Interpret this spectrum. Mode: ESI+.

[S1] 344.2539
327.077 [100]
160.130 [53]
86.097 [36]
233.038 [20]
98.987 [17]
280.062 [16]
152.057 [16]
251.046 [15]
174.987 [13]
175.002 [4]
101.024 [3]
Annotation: Ion formula probably C17H34N3O4+. A better scan would help confirm this. Some main peaks are unassigned, so the spectrum may be mixed. Retention 954 s.

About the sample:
Source given for the study: vinegar
MS platform: Agilent 5977B,  TripleTOF5600
Material: commercial vinegar
Study: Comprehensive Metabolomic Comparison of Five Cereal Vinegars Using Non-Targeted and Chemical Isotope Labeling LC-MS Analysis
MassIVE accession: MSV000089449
